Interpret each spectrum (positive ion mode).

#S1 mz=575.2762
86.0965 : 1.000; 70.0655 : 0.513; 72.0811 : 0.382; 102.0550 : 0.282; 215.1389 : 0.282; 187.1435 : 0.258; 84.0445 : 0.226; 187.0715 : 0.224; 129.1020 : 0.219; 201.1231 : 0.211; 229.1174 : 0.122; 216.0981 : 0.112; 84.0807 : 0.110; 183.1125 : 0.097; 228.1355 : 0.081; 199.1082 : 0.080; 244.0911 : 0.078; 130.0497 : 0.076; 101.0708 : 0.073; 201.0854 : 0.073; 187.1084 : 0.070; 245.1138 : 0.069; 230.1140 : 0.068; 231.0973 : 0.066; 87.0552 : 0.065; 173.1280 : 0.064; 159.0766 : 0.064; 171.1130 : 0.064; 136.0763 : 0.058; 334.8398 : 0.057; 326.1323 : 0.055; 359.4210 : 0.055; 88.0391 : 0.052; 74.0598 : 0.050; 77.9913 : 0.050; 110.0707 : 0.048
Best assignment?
By mass alone: 136.0763 C8H10NO+, 130.0497 C5H8NO3+, 102.0550 C4H8NO2+, 101.0708 C4H9N2O+, 88.0391 C3H6NO2+, 87.0552 C3H7N2O+, 86.0965 C5H12N+, 84.0807 C5H10N+, 84.0445 C4H6NO+, 74.0598 C3H8NO+, 72.0811 C4H10N+, 70.0655 C4H8N+. Commonly read as 86.0965 (leucine or isoleucine immonium), 84.0445 (glutamate or glutamine fragment), 70.0655 (proline immonium), though other structures fit. Formula: undetermined. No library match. RT 1.3 min.

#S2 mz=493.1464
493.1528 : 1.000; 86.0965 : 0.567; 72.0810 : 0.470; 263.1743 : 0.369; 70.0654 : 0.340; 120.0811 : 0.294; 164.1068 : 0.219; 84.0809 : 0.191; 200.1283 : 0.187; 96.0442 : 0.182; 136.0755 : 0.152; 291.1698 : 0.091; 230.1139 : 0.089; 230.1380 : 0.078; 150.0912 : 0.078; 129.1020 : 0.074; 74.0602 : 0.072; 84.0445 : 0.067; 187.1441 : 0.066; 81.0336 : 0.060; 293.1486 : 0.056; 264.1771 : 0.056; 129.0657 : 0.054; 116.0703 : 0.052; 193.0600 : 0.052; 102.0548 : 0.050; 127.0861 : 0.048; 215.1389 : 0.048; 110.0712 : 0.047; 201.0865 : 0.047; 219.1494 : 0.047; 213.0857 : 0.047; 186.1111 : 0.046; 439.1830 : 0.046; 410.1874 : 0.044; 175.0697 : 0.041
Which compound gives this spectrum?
By mass alone: 129.0657 C5H9N2O2+, 116.0703 C5H10NO2+, 102.0548 C4H8NO2+, 86.0965 C5H12N+, 84.0809 C5H10N+, 84.0445 C4H6NO+, 81.0336 C5H5O+, 74.0602 C3H8NO+, 72.0810 C4H10N+, 70.0654 C4H8N+. Commonly read as 86.0965 (leucine or isoleucine immonium), 84.0809 (lysine or pipecolate immonium), 70.0654 (proline immonium), though other structures fit. Formula: undetermined. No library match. RT 0.9 min.

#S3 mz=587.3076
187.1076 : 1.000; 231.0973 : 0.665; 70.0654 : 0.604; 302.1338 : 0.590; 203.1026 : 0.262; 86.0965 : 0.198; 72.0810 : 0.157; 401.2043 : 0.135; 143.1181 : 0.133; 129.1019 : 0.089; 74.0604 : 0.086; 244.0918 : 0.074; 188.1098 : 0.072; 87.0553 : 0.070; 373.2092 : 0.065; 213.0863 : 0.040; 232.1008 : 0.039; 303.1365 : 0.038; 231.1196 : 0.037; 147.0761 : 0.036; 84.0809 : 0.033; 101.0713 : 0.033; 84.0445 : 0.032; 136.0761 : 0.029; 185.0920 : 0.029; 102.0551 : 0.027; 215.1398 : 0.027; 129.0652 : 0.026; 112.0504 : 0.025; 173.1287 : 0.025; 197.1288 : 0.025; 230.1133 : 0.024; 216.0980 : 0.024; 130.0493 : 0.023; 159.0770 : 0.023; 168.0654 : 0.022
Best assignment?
By mass alone: 143.1181 C7H15N2O+, 87.0553 C3H7N2O+, 86.0965 C5H12N+, 74.0604 C3H8NO+, 72.0810 C4H10N+, 70.0654 C4H8N+. Commonly read as 86.0965 (leucine or isoleucine immonium), 70.0654 (proline immonium), though other structures fit. Formula: undetermined. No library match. RT 1.4 min.

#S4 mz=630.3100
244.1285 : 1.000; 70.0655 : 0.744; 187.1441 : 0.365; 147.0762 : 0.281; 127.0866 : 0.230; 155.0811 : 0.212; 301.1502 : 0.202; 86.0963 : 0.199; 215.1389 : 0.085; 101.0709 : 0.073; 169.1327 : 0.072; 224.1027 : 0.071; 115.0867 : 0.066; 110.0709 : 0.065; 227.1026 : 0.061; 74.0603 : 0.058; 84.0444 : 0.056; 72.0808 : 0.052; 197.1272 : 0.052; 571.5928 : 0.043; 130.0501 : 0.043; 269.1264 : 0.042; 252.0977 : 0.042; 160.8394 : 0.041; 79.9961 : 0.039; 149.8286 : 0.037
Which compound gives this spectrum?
By mass alone: 147.0762 C5H11N2O3+, 115.0867 C5H11N2O+, 110.0709 C5H8N3+, 101.0709 C4H9N2O+, 86.0963 C5H12N+, 84.0444 C4H6NO+, 74.0603 C3H8NO+, 72.0808 C4H10N+, 70.0655 C4H8N+. Commonly read as 86.0963 (leucine or isoleucine immonium), 70.0655 (proline immonium), though other structures fit. Formula: undetermined. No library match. RT 1.2 min.

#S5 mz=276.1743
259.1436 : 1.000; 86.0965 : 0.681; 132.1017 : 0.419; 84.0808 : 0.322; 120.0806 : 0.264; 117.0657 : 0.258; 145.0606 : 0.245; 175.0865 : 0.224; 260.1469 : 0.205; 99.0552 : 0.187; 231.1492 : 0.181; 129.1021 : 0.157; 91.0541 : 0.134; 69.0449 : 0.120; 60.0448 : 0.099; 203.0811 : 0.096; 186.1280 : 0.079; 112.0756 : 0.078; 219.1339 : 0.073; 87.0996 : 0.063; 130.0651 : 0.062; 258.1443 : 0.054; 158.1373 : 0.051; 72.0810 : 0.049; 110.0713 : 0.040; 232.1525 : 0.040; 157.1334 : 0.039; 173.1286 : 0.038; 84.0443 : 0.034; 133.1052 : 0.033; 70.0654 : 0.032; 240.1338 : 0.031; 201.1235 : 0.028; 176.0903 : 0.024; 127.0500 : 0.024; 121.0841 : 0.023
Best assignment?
By mass alone: 130.0651 C9H8N+, 117.0657 C4H9N2O2+, 99.0552 C4H7N2O+, 91.0541 C7H7+, 86.0965 C5H12N+, 84.0808 C5H10N+, 69.0449 C3H5N2+, 60.0448 C2H6NO+. Commonly read as 86.0965 (leucine or isoleucine immonium), 84.0808 (lysine or pipecolate immonium), though other structures fit. Formula: undetermined. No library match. RT 0.6 min.

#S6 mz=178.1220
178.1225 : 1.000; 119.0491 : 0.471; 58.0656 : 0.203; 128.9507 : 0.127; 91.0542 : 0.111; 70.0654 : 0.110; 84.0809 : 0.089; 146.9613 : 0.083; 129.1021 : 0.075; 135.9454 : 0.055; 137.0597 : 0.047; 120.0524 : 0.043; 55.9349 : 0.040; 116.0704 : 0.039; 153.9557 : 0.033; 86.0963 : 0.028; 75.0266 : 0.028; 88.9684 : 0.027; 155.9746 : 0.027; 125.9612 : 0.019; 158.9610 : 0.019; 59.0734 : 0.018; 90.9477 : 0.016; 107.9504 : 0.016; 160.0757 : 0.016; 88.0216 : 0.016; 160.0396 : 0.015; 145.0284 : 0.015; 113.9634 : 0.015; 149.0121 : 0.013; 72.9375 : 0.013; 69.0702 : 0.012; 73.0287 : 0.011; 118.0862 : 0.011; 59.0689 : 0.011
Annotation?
[M]+ of C11H16NO, probably trimethyl(phenacyl)azanium, C[N+](C)(C)CC(=O)c1ccccc1. RT 0.7 min.
Peaks: 58.0656 C3H8N+ dimethyliminium; 70.0654 C4H8N+; 84.0809 C5H10N+ loss of C6H6O; 86.0963 C5H12N+ loss of C6H4O; 91.0542 C7H7+ loss of C4H9NO; 119.0491 C8H7O+ from *CC(=O)c1ccccc1; 178.1225 C11H16NO+ precursor
Structure candidates for C11H16NO [M]+, most likely first: 0.73 trimethyl(phenacyl)azanium, C[N+](C)(C)CC(=O)c1ccccc1; 0.27 not listed

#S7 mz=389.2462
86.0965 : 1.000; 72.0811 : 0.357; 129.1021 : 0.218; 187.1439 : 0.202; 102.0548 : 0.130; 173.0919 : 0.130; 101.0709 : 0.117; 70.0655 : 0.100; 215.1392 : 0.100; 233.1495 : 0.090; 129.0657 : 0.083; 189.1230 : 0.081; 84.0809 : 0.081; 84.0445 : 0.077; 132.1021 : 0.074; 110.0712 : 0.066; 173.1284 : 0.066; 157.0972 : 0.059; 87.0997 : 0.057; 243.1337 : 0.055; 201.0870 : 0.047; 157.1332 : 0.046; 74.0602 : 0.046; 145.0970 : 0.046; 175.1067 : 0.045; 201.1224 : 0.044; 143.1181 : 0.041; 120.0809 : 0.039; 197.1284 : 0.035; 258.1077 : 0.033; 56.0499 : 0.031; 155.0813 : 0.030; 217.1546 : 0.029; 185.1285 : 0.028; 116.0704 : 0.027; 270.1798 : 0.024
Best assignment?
By mass alone: 173.0919 C7H13N2O3+, 132.1021 C6H14NO2+, 129.0657 C5H9N2O2+, 102.0548 C4H8NO2+, 101.0709 C4H9N2O+, 86.0965 C5H12N+, 84.0809 C5H10N+, 84.0445 C4H6NO+, 72.0811 C4H10N+, 70.0655 C4H8N+. Commonly read as 86.0965 (leucine or isoleucine immonium), though other structures fit. Ranked ion formulas (unconfirmed): C19H37N2O4S+ (93% of fragment height). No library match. RT 1.4 min.

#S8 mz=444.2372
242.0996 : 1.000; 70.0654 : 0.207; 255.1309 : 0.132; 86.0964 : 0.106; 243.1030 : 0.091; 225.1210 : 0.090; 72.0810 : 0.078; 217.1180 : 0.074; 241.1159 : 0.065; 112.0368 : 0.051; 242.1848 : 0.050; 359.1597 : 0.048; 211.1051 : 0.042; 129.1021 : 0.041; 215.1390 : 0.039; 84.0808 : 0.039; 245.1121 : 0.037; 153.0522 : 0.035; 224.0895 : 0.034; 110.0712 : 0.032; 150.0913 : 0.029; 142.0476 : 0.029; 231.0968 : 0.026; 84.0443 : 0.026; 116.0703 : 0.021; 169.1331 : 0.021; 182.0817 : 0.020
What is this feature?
By mass alone: 86.0964 C5H12N+, 72.0810 C4H10N+, 70.0654 C4H8N+. Commonly read as 70.0654 (proline immonium), though other structures fit. Formula: undetermined. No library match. RT 0.6 min.

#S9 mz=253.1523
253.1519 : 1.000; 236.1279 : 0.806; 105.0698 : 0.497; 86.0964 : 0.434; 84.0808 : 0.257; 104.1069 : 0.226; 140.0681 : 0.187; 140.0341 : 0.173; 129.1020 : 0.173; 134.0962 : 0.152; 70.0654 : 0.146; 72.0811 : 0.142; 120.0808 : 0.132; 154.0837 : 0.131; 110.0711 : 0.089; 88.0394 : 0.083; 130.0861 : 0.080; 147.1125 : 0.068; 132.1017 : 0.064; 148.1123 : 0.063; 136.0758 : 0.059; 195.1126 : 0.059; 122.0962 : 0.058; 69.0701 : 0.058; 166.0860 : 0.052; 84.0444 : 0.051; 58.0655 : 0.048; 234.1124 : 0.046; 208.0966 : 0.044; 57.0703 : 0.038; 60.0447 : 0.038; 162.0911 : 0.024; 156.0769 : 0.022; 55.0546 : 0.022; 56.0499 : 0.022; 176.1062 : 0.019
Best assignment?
C11H22N2NaO3+; most likely C11H22N2O3 as [M+Na]+. No structure assigned. Likely class: Carboxylic acids and derivatives. RT 0.7 min.
Peaks: 57.0703 C4H9+; 58.0655 C3H8N+; 60.0447 C2H6NO+; 69.0701 C5H9+; 70.0654 C4H8N+; 72.0811 C4H10N+; 84.0444 C4H6NO+; 84.0808 C5H10N+; 86.0964 C5H12N+; 88.0394 C3H6NO2+; 104.1069 C5H14NO+; 105.0698 C8H9+; 122.0962 C8H12N+; 130.0861 C6H12NO2+; 132.1017 C6H14NO2+; 134.0962 C9H12N+; 136.0758 C8H10NO+; 140.0681 C5H11NNaO2+; 147.1125 C6H15N2O2+; 148.1123 C10H14N+; 154.0837 C6H13NNaO2+ loss of C5H9NO; 166.0860 C9H12NO2+ loss of C2H10NNaO; 253.1519 C11H22N2NaO3+ precursor

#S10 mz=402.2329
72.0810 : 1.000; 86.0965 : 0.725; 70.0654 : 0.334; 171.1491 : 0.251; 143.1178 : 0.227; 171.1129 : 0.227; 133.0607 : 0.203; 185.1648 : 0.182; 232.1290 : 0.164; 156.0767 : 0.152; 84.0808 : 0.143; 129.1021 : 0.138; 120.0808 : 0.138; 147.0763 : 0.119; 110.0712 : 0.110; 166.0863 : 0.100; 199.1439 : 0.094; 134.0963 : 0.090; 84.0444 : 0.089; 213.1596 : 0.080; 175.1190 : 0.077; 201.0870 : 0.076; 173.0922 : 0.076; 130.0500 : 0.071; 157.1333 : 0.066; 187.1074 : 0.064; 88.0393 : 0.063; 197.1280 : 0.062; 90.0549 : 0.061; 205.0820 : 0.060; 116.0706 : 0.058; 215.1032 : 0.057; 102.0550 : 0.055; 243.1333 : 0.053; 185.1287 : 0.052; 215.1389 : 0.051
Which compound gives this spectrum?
By mass alone: 147.0763 C5H11N2O3+, 134.0963 C9H12N+, 130.0500 C5H8NO3+, 116.0706 C5H10NO2+, 102.0550 C4H8NO2+, 90.0549 C3H8NO2+, 88.0393 C3H6NO2+, 86.0965 C5H12N+, 84.0808 C5H10N+, 84.0444 C4H6NO+, 72.0810 C4H10N+, 70.0654 C4H8N+. Commonly read as 86.0965 (leucine or isoleucine immonium), 70.0654 (proline immonium), though other structures fit. Formula: undetermined. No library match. RT 0.5 min.

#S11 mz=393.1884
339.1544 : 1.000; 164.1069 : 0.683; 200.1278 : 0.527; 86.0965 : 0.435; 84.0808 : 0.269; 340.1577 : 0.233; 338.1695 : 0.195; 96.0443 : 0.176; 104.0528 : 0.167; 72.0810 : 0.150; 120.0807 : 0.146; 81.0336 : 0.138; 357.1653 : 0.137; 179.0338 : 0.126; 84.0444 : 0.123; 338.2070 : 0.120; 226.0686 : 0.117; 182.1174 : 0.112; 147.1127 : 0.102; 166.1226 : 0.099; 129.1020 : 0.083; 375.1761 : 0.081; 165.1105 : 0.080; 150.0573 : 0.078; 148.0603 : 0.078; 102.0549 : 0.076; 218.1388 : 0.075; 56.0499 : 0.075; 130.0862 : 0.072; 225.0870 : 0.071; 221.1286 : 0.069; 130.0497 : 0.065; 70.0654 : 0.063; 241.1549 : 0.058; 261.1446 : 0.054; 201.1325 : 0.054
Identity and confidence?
C16H29N2O9+; most likely C16H28N2O9 as [M+H]+. No structure assigned. RT 0.4 min.
Peaks: 56.0499 C3H6N+; 70.0654 C4H8N+; 72.0810 C4H10N+; 81.0336 C5H5O+; 84.0444 C4H6NO+; 84.0808 C5H10N+; 86.0965 C5H12N+; 96.0443 C5H6NO+; 102.0549 C4H8NO2+; 130.0497 C5H8NO3+; 130.0862 C6H12NO2+; 147.1127 C6H15N2O2+; 148.0603 C5H10NO4+; 164.1069 C10H14NO+; 166.1226 C10H16NO+; 179.0338 C9H7O4+; 182.1174 C10H16NO2+; 200.1278 C10H18NO3+; 218.1388 C10H20NO4+; 241.1549 C12H21N2O3+; 261.1446 C11H21N2O5+; 339.1544 C16H23N2O6+ loss of 3 H2O; 357.1653 C16H25N2O7+ loss of 2 H2O; 375.1761 C16H27N2O8+ loss of H2O

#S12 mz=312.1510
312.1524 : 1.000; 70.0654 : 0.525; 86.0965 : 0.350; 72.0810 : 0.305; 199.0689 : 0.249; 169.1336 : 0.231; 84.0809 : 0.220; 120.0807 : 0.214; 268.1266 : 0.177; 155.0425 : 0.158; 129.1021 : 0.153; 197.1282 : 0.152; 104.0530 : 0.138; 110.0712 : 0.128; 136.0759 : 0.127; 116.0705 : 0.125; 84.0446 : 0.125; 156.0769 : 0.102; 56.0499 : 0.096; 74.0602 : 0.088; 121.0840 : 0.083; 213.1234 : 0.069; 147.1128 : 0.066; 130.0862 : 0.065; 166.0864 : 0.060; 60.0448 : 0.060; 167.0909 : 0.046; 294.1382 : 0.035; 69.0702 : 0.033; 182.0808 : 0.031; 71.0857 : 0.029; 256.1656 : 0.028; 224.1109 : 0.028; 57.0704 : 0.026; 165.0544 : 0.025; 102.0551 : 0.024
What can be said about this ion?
By mass alone: 147.1128 C6H15N2O2+, 116.0705 C5H10NO2+, 86.0965 C5H12N+, 84.0809 C5H10N+, 84.0446 C4H6NO+, 74.0602 C3H8NO+, 72.0810 C4H10N+, 71.0857 C5H11+, 70.0654 C4H8N+, 69.0702 C5H9+, 60.0448 C2H6NO+, 56.0499 C3H6N+. Commonly read as 86.0965 (leucine or isoleucine immonium), 84.0809 (lysine or pipecolate immonium), 84.0446 (glutamate or glutamine fragment), though other structures fit. Formula: undetermined. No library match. RT 1.1 min.

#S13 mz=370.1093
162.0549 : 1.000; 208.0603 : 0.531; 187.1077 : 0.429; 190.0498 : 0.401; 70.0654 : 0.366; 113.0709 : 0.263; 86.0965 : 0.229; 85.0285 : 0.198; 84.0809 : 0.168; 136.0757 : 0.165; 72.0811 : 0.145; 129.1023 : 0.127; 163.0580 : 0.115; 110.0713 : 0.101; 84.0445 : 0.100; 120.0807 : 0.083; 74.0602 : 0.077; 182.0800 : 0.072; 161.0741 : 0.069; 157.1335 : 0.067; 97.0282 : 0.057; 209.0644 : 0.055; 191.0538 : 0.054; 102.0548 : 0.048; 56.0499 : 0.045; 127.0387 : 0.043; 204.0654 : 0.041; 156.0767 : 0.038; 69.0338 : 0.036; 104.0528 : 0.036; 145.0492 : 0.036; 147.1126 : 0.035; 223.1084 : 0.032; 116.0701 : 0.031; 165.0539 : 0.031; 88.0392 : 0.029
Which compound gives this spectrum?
By mass alone: 113.0709 C5H9N2O+, 86.0965 C5H12N+, 85.0285 C4H5O2+, 84.0809 C5H10N+, 84.0445 C4H6NO+, 74.0602 C3H8NO+, 72.0811 C4H10N+, 70.0654 C4H8N+. Commonly read as 86.0965 (leucine or isoleucine immonium), 84.0809 (lysine or pipecolate immonium), 70.0654 (proline immonium), though other structures fit. Formula: undetermined. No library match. RT 1.5 min.

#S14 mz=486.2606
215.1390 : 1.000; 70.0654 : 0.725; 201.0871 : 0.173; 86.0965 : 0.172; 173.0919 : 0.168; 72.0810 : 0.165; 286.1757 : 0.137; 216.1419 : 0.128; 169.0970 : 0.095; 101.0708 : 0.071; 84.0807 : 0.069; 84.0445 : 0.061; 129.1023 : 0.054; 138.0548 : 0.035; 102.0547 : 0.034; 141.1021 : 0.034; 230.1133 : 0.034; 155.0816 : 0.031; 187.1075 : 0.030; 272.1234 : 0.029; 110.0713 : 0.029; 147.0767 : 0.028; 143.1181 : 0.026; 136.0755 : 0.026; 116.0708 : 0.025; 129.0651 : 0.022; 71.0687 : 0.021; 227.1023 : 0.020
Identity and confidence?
Ion formula probably C26H36N3O6+. Another ion of the same compound would help confirm this. RT 1.3 min.
Peaks: 70.0654 C4H8N+; 72.0810 C4H10N+; 84.0445 C4H6NO+; 84.0807 C5H10N+; 86.0965 C5H12N+; 101.0708 C4H9N2O+; 169.0970 C8H13N2O2+; 173.0919 C7H13N2O3+; 201.0871 C8H13N2O4+; 215.1390 C10H19N2O3+; 286.1757 C13H24N3O4+

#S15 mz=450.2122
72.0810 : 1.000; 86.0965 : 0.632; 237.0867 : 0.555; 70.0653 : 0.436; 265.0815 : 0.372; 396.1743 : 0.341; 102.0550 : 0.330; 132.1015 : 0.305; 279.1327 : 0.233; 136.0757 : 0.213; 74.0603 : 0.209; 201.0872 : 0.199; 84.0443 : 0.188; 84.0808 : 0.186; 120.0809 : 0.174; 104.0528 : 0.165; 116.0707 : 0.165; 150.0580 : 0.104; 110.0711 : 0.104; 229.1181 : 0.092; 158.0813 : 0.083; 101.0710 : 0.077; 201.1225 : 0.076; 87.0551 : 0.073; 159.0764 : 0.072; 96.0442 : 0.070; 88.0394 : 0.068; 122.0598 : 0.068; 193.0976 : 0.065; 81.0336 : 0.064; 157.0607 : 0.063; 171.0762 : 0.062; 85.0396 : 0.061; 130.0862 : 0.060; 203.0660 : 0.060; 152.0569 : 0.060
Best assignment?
By mass alone: 171.0762 C7H11N2O3+, 159.0764 C6H11N2O3+, 158.0813 C7H12NO3+, 157.0607 C6H9N2O3+, 116.0707 C5H10NO2+, 102.0550 C4H8NO2+, 101.0710 C4H9N2O+, 88.0394 C3H6NO2+, 87.0551 C3H7N2O+, 86.0965 C5H12N+, 85.0396 C3H5N2O+, 84.0808 C5H10N+, 84.0443 C4H6NO+, 74.0603 C3H8NO+, 72.0810 C4H10N+, 70.0653 C4H8N+. Commonly read as 86.0965 (leucine or isoleucine immonium), 84.0808 (lysine or pipecolate immonium), 84.0443 (glutamate or glutamine fragment), though other structures fit. Ranked ion formulas (unconfirmed): C24H28N5O4+ (87% of fragment height). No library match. RT 1.1 min.

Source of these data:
Organism or sample type: Mus musculus
Acquired on: Q Exactive
Method: C18 UHPLC, Q Exactive, positive mode
Strain: C57BL/6N
Material: feces
Data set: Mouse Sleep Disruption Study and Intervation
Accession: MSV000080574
